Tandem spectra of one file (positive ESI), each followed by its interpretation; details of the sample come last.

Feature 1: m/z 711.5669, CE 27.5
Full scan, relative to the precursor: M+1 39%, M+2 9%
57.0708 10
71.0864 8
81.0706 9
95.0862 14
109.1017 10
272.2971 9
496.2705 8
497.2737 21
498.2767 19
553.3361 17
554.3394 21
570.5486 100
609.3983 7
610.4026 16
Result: Neutral losses: C2H8NO4P to 570.5486. Low-mass fragments fit 109.1017 C8H13+, 95.0862 C7H11+. Formula: undetermined. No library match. Eluted at 10.8 min.

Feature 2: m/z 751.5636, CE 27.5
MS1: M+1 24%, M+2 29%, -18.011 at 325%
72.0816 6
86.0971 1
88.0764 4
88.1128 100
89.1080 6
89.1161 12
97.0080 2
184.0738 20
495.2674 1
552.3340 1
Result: Low-mass fragments fit 89.1080 C4H13N2+, 88.1128 C5H14N+. Candidate ion formulas, none certain: C46H75N2O6+ (score 0.10, explains 72%). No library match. Eluted at 10.8 min.

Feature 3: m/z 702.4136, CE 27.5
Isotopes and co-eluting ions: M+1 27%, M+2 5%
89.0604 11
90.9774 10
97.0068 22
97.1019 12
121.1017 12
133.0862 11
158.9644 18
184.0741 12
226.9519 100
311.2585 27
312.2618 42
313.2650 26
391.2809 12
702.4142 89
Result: Low-mass fragments fit 133.0862 C6H13O3+, 121.1017 C9H13+, 97.1019 C7H13+, 89.0604 C4H9O2+. Formula: undetermined. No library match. Eluted at 10.8 min.

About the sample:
Organism: Homo sapiens
MS platform: Thermo Q Exactive Orbitrap
Run details: extract: ACN phase; strain: TERT-hWA; treatment: adipogenic differentiation cocktail; material: Adipocyte spheroids; time: day 19; method: ACN phase; reversed phase C18; positive mode
Dataset: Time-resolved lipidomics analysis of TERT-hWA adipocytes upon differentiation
